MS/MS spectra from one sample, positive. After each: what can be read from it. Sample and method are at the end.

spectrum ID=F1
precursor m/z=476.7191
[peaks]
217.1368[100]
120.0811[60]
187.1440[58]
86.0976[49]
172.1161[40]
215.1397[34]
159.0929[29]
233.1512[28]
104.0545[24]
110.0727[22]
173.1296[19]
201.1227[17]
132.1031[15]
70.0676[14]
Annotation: By mass alone: 173.1296 C8H17N2O2+, 159.0929 C10H11N2+, 132.1031 C6H14NO2+. No confident formula. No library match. RT = 234 s

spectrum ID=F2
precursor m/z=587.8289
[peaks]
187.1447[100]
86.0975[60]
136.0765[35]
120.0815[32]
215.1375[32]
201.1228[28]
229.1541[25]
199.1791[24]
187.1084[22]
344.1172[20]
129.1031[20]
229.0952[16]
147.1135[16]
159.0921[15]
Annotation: By mass alone: 159.0921 C10H11N2+, 147.1135 C6H15N2O2+, 136.0765 C8H10NO+, 129.1031 C6H13N2O+. No confident formula. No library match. RT = 237 s

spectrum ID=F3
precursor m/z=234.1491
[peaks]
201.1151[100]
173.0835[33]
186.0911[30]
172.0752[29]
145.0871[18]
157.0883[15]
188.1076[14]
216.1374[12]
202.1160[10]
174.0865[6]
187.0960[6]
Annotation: Tentative composition C14H20NO2+. This ion alone may not settle the call. RT = 237 s.
Assigned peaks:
201.1151 = C13H15NO+•
188.1076 = C12H14NO+ loss of C2H6O
186.0911 = C12H12NO+ loss of C2H8O
173.0835 = C11H11NO+•
157.0883 = C11H11N+•

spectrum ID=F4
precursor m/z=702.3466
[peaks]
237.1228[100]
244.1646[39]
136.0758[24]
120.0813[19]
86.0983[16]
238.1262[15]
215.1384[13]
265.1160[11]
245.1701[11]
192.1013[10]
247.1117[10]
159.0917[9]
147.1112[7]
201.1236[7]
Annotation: By mass alone: 159.0917 C10H11N2+. Tentative formulas, best first: C39H46F2N5O5+, score 0.49. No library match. RT = 240 s

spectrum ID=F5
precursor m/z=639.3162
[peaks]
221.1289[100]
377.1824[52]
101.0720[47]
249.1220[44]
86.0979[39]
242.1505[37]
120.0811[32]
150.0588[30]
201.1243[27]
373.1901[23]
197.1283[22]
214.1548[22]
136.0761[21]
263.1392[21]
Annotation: By mass alone: 136.0761 C8H10NO+, 101.0720 C4H9N2O+. No confident formula. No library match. RT = 241 s

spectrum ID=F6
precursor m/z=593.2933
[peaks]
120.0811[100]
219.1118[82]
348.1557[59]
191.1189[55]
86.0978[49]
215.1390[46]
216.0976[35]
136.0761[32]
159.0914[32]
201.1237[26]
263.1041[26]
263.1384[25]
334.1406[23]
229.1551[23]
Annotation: Tentative composition C27H41N6O9+. RT = 245 s.
Assigned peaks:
348.1557 = C17H22N3O5+
334.1406 = C16H20N3O5+
229.1551 = C11H21N2O3+
216.0976 = C6H12N6O3+•
215.1390 = C10H19N2O3+
201.1237 = C9H17N2O3+
191.1189 = C11H15N2O+
159.0914 = C10H11N2+
136.0761 = C8H10NO+

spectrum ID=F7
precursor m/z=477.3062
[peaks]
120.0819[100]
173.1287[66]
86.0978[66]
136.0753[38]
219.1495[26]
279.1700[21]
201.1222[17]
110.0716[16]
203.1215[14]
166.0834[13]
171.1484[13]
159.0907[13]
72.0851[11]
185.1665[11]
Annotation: Ion C25H41N4O5+, likely [M+H]+ of C25H40N4O5; structure open. A better scan would help confirm this. RT = 248 s.
Assigned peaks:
219.1495 = C13H19N2O+
185.1665 = C10H21N2O+
173.1287 = C8H17N2O2+
166.0834 = C4H12N3O4+
136.0753 = C8H10NO+
110.0716 = C5H8N3+
Possible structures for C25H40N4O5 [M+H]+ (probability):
CC(C)CC(N)C(=O)NC(C(=O)NC(C(=O)NC(Cc1ccccc1)C(=O)O)C(C)C)C(C)C (in silico) (7%)
CCC(C)C(N)C(=O)NC(C(=O)NC(C(=O)NC(Cc1ccccc1)C(=O)O)C(C)C)C(C)C (in silico) (3%)
something else (90%)

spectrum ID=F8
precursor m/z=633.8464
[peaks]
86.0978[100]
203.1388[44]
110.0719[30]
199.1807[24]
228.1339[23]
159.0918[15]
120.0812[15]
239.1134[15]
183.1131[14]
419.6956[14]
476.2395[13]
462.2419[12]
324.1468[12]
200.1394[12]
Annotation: By mass alone: 159.0918 C10H11N2+, 110.0719 C5H8N3+. No confident formula. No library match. RT = 249 s

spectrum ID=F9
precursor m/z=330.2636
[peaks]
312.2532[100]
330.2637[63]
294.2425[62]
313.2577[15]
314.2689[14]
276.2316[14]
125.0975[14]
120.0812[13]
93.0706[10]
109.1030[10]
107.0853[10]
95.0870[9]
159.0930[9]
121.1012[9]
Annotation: Ion C18H36NO4+, likely [M+H]+ of C18H35NO4; structure open. RT = 252 s.
Assigned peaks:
330.2637 = C18H36NO4+ precursor
312.2532 = C18H34NO3+ loss of H2O
125.0975 = C8H13O+
121.1012 = C9H13+
107.0853 = C8H11+
93.0706 = C7H9+

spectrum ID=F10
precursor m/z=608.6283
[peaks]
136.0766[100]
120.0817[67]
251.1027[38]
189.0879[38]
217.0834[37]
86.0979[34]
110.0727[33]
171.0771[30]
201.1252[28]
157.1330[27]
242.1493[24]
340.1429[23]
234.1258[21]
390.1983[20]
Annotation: By mass alone: 171.0771 C7H11N2O3+, 136.0766 C8H10NO+. No confident formula. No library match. RT = 253 s

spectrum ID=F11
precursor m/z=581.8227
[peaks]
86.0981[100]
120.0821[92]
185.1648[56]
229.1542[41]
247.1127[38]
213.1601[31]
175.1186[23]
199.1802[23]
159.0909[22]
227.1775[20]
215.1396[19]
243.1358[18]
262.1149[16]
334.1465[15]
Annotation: No confident formula. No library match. RT = 254 s

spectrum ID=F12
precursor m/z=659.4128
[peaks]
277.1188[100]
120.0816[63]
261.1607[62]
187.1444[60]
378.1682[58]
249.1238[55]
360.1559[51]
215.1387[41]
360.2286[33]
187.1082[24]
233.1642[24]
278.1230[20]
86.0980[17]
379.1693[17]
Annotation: Ion C34H55N6O7+, likely [M+H]+ of C34H54N6O7; structure open. A better scan would help confirm this. RT = 255 s.
Assigned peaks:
378.1682 = C18H24N3O6+
360.2286 = C20H30N3O3+
360.1559 = C18H22N3O5+
277.1188 = C14H17N2O4+
261.1607 = C15H21N2O2+
249.1238 = C13H17N2O3+
233.1642 = C12H19N5+•
187.1444 = C9H19N2O2+
187.1082 = C8H15N2O3+

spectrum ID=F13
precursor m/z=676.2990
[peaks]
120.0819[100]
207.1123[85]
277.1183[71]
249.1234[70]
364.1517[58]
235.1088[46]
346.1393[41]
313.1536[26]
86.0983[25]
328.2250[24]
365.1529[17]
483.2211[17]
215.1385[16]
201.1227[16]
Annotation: Ion C35H42N5O9+, likely [M+H]+ of C35H41N5O9; structure open. A better scan would help confirm this. RT = 258 s.
Assigned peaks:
364.1517 = C17H22N3O6+
346.1393 = C14H22N2O8+•
328.2250 = C16H30N3O4+
235.1088 = C12H15N2O3+
207.1123 = C9H13N5O+•
Possible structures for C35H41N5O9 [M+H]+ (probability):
NC(Cc1ccccc1)C(=O)NC(CCC(=O)O)C(=O)NC(CO)C(=O)NC(Cc1ccccc1)C(=O)NC(Cc1ccccc1)C(=O)O (in silico) (16%)
something else (84%)

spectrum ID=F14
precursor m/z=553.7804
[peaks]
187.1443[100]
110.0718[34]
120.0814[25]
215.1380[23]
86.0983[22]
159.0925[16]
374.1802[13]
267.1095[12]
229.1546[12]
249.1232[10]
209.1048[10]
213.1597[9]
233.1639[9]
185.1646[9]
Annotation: By mass alone: 159.0925 C10H11N2+, 110.0718 C5H8N3+. No confident formula. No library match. RT = 260 s

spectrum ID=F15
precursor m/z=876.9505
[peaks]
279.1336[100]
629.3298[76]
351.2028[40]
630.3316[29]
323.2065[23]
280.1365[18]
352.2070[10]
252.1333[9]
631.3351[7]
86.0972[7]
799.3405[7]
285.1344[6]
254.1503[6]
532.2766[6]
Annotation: By mass alone: 86.0972 C5H12N+. No confident formula. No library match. RT = 261 s

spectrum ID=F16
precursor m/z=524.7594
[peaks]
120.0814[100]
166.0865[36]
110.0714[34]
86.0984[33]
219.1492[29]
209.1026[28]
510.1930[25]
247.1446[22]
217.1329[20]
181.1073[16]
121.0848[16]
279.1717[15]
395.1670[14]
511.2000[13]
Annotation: By mass alone: 110.0714 C5H8N3+. No confident formula. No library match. RT = 269 s

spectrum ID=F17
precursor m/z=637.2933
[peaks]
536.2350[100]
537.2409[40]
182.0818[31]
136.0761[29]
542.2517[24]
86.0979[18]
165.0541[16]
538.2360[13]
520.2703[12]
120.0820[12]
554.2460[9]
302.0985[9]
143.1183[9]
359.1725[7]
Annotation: By mass alone: 143.1183 C7H15N2O+, 136.0761 C8H10NO+. No confident formula. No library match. RT = 270 s

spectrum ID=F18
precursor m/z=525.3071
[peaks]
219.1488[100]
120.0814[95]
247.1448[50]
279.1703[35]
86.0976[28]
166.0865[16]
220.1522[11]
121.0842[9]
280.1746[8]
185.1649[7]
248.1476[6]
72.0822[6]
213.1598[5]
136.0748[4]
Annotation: Ion C29H41N4O5+, likely [M+H]+ of C29H40N4O5; structure open. RT = 272 s.
Assigned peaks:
279.1703 = C15H23N2O3+
247.1448 = C14H19N2O2+
213.1598 = C11H21N2O2+
185.1649 = C10H21N2O+
166.0865 = C9H12NO2+
86.0976 = C5H12N+
Possible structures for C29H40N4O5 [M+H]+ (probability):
CC(C)CC(NC(=O)C(NC(=O)C(N)Cc1ccccc1)C(C)C)C(=O)NC(Cc1ccccc1)C(=O)O (in silico) (18%)
CCC(C)C(NC(=O)C(NC(=O)C(N)Cc1ccccc1)C(C)C)C(=O)NC(Cc1ccccc1)C(=O)O (in silico) (5%)
something else (77%)

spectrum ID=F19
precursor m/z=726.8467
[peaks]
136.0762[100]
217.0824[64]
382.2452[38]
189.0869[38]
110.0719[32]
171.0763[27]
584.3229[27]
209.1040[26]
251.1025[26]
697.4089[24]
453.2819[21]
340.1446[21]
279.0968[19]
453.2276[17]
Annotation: By mass alone: 136.0762 C8H10NO+, 110.0719 C5H8N3+. No confident formula. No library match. RT = 275 s

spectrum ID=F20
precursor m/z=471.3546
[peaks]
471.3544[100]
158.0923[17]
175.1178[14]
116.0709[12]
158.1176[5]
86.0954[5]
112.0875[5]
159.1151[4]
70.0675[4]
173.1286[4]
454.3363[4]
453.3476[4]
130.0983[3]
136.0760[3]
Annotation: Tentative composition C24H47N4O5+. Likely class: Carboxylic acids and derivatives. RT = 286 s.
Assigned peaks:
471.3544 = C24H47N4O5+ precursor
173.1286 = C8H17N2O2+
158.1176 = C8H16NO2+
158.0923 = C6H12N3O2+
136.0760 = C8H10NO+
130.0983 = C5H12N3O+
116.0709 = C5H10NO2+
112.0875 = C5H10N3+

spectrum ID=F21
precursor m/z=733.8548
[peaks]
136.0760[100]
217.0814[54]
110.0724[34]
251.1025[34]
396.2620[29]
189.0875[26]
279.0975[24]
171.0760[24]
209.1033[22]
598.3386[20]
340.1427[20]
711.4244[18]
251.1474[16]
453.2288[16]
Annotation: By mass alone: 136.0760 C8H10NO+. No confident formula. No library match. RT = 293 s

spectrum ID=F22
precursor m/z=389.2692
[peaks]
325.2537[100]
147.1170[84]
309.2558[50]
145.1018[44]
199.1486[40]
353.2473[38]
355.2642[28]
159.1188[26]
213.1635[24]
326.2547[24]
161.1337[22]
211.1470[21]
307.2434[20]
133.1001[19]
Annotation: [M+H]+ of C24H36O4; best candidate, uncertain: 3,12-Diketocholanic acid, CC(CCC(=O)O)C1CCC2C3CCC4CC(=O)CCC4(C)C3CC(=O)C12C. Likely class: Steroids and steroid derivatives. RT = 363 s.
Assigned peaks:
325.2537 = C23H33O+ loss of CH2O2 + H2O
307.2434 = C23H31+ loss of CH6O4
199.1486 = C15H19+
161.1337 = C12H17+
147.1170 = C11H15+
145.1018 = C11H13+
Possible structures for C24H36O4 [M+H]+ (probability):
3,12-Diketocholanic acid, CC(CCC(=O)O)C1CCC2C3CCC4CC(=O)CCC4(C)C3CC(=O)C12C (67%)
7,12-Dioxo-5beta-cholan-24-oic acid, CC(CCC(=O)O)C1CCC2C3C(=O)CC4CCCCC4(C)C3CC(=O)C12C (3%)
something else (30%)

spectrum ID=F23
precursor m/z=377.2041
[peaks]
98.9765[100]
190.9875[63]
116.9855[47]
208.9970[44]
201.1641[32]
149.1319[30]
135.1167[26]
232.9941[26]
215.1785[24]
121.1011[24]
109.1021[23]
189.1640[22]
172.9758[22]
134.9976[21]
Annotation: By mass alone: 135.1167 C10H15+, 121.1011 C9H13+, 109.1021 C8H13+. No confident formula. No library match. RT = 383 s

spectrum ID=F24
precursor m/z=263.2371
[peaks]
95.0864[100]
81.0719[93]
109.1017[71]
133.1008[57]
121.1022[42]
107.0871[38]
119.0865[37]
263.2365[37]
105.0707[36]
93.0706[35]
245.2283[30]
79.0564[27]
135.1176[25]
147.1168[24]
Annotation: Composition C18H31O+; not identified further. Likely class: Fatty Acyls. RT = 416 s.
Assigned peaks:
263.2365 = C18H31O+ precursor
245.2283 = C18H29+ loss of H2O
147.1168 = C11H15+
135.1176 = C10H15+
133.1008 = C10H13+
121.1022 = C9H13+
119.0865 = C9H11+
109.1017 = C8H13+
105.0707 = C8H9+
95.0864 = C7H11+
93.0706 = C7H9+

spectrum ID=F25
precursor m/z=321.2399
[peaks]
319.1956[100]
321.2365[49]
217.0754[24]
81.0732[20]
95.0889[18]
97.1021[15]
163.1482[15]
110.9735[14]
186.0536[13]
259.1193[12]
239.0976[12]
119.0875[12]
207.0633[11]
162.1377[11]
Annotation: Composition C18H34NaO3+; not identified further. This ion alone may not settle the call. Much of the strong signal is not assigned to this ion. RT = 416 s

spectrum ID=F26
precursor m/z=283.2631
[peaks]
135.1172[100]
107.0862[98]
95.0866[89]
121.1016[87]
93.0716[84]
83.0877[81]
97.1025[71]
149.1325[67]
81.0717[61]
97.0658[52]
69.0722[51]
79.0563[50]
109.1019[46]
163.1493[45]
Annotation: Ion C18H35O2+, likely [M+H]+ of C18H34O2; structure open. RT = 446 s.
Assigned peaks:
149.1325 = C11H17+
135.1172 = C10H15+
121.1016 = C9H13+
109.1019 = C8H13+
107.0862 = C8H11+
97.1025 = C7H13+
97.0658 = C6H9O+
95.0866 = C7H11+

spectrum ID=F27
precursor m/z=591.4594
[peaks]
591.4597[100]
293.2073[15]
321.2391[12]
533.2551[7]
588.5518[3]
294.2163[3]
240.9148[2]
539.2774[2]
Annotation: Tentative composition C34H64NaO6+. A better scan would help confirm this. RT = 509 s

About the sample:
Species: Mus musculus
Acquired on: maXis
Preparation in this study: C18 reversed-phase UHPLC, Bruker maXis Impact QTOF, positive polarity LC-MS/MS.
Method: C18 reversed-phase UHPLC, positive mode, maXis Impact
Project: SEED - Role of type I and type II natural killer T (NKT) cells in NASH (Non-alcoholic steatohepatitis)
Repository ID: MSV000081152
